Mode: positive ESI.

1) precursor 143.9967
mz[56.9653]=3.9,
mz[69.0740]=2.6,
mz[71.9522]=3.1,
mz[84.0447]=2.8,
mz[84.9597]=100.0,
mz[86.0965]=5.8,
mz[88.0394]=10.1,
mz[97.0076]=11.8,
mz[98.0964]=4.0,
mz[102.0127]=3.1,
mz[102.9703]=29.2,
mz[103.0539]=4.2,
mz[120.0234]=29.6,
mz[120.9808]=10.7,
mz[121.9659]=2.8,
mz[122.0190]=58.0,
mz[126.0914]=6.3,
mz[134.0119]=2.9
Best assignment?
Reads as inorganic or metal-containing ion. A better scan would help confirm this. Confidence 0.78. Retention 0.6 min.

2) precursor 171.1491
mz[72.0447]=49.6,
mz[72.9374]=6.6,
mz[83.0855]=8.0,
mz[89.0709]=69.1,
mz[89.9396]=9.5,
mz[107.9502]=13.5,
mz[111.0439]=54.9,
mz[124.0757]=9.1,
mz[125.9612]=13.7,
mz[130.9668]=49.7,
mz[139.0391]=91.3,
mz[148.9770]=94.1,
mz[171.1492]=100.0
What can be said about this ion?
Ion formula C9H19N2O+; adduct and structure open. Much of the strong signal is not assigned to this ion. Retention 0.6 min.

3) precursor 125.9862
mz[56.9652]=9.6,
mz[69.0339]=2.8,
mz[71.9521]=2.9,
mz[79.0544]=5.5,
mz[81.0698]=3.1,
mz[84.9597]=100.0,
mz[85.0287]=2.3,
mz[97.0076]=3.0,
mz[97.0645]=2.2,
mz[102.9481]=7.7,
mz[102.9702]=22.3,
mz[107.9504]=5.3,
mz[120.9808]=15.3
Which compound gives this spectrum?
Probably not a sample metabolite as such: calcium adduct ion, CaC3H4NO2+. Confidence 0.65. Retention 0.6 min.

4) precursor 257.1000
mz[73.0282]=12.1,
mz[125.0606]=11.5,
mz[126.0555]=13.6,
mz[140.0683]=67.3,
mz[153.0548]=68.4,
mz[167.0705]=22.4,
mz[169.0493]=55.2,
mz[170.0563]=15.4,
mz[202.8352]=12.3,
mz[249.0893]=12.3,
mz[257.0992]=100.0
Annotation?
[M+Na]+ of C11H14N4O2; best candidate, uncertain: Cyclo(his-pro), O=C1C(Cc2cnc[nH]2)N=C(O)C2CCCN12. This ion alone may not settle the call. Confidence 0.54. Retention 0.5 min.
Peak formulas, by exact mass: 73.0282 = C3H5O2+; 125.0606 = C7H9O2+; 126.0555 = C6H8NO2+; 140.0683 = C5H11NNaO2+; 153.0548 = C9H8NNa+•; 167.0705 = C10H10NNa+•; 170.0563 = C7H7N4Na+•; 257.0992 = C11H14N4NaO2+ precursor

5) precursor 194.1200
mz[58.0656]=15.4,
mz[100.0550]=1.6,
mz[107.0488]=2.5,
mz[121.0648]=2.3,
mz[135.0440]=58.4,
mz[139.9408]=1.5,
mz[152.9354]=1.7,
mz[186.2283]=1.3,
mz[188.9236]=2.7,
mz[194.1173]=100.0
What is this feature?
C11H16NO2+; most likely C11H15NO2 as [M+H]+. No structure assigned. Confidence 0.90. Retention 0.6 min.
Peak formulas, by exact mass: 58.0656 = C3H8N+; 107.0488 = C7H7O+ (C4H9NO lost); 135.0440 = C8H7O2+ (C3H9N lost); 194.1173 = C11H16NO2+ precursor
Structure candidates for C11H15NO2 [M+H]+, most likely first: Butyl 4-aminobenzoate, CCCCOC(=O)c1ccc(N)cc1: 0.30; pentyl pyridine-4-carboxylate, CCCCCOC(=O)c1ccncc1: 0.07; none of these: 0.63

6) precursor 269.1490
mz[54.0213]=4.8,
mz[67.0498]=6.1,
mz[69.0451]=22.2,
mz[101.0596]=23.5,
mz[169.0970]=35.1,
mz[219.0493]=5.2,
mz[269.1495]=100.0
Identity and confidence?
Ion formula probably C13H21N2O4+. A better scan would help confirm this. Confidence 0.79. Retention 0.5 min.
Peak formulas, by exact mass: 69.0451 = C3H5N2+; 101.0596 = C5H9O2+; 169.0970 = C8H13N2O2+; 269.1495 = C13H21N2O4+ precursor

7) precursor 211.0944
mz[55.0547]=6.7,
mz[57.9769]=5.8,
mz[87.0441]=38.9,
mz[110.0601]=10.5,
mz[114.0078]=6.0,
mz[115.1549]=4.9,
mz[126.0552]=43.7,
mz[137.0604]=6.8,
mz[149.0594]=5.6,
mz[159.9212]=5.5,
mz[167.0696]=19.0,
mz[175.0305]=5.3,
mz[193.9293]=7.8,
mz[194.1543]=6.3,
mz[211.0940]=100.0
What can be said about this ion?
Ion formula probably C9H16NaO4+. This ion alone may not settle the call. Retention 0.6 min.

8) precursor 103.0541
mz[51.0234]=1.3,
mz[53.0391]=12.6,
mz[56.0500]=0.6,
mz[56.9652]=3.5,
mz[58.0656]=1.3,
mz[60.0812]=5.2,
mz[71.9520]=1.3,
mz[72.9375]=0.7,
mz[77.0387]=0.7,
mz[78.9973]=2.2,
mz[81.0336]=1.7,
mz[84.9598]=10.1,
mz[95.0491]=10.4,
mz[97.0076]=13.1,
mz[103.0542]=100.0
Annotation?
Ion formula C8H7+; adduct and structure open. A better scan would help confirm this. Retention 0.5 min.

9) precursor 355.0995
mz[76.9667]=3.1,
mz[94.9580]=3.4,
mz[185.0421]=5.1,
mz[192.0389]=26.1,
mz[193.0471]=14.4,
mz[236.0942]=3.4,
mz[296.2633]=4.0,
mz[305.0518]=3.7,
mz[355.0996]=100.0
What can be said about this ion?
[M+Na]+ of C14H20O9; a weak lead is Leonuriside A, COc1cc(O)cc(OC)c1OC1OC(CO)C(O)C(O)C1O or something close to it. Confidence 0.51. Retention 0.5 min.
Peak formulas, by exact mass: 185.0421 = C6H10NaO5+; 192.0389 = C8H9NaO4+•; 193.0471 = C8H10NaO4+; 355.0996 = C14H20NaO9+ precursor
Structure candidates for C14H20O9 [M+Na]+, most likely first: Leonuriside A, COc1cc(O)cc(OC)c1OC1OC(CO)C(O)C(O)C1O: 0.16; Koaburaside, COc1cc(OC2OC(CO)C(O)C(O)C2O)cc(OC)c1O: 0.10; none of these: 0.74

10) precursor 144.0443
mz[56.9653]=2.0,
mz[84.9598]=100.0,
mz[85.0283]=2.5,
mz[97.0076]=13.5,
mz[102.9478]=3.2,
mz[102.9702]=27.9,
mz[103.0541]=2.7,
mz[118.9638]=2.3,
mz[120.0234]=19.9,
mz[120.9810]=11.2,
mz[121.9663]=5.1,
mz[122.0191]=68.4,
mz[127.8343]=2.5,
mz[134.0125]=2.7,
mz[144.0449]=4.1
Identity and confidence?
Ion formula probably C9H6NO+. A better scan would help confirm this. Much of the strong signal is not assigned to this ion. Retention 0.7 min.

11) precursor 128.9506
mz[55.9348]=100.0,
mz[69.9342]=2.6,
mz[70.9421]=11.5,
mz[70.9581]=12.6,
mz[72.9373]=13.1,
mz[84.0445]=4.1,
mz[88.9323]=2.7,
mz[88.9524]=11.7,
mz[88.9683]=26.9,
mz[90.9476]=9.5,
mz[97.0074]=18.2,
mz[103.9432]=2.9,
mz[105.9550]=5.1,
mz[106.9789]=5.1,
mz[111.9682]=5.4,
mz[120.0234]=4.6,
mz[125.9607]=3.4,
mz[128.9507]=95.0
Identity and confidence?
Reads as inorganic or metal-containing ion. Confidence 0.80. Retention 0.7 min.

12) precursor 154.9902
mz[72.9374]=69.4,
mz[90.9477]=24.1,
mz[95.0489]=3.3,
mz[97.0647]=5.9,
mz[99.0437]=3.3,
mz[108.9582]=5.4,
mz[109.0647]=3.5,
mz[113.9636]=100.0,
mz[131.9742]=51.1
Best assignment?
Reads as inorganic or metal-containing ion. Confidence 0.80. Retention 0.6 min.

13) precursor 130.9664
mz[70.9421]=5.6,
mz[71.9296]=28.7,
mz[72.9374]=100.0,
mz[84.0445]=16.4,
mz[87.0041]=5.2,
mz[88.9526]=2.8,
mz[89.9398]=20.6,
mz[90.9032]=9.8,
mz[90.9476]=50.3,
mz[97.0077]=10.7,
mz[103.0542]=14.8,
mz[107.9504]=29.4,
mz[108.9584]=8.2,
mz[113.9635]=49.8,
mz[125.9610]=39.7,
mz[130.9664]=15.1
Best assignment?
Reads as inorganic or metal-containing ion. Confidence 0.80. Retention 0.6 min.

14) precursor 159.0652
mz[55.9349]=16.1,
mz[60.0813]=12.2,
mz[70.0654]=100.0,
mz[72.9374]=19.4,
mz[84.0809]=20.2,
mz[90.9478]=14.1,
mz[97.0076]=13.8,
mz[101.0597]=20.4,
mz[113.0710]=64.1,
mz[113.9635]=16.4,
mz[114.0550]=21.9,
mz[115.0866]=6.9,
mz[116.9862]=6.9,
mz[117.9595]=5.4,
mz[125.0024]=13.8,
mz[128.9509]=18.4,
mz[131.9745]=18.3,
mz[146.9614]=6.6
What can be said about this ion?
Low-mass fragments fit 114.0550 C5H8NO2+, 113.0710 C5H9N2O+, 101.0597 C5H9O2+. No formula scored well. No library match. Retention 0.5 min.

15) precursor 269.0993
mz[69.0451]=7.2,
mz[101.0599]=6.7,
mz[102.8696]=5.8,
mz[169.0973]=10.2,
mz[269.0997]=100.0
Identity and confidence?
Ion formula probably C11H18NaO6+. This ion alone may not settle the call. Retention 0.6 min.

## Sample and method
Source: Homo sapiens
MS platform: Q Exactive
Extract: ethanol-water (9:1)
Method: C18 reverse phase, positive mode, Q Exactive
Time: visit 1
Material: stool
Treatment: sleep restriction/sleep loss
Title: ONR Primary - Stool
Keywords: metabolomics, GNPS, Humans, Sleep
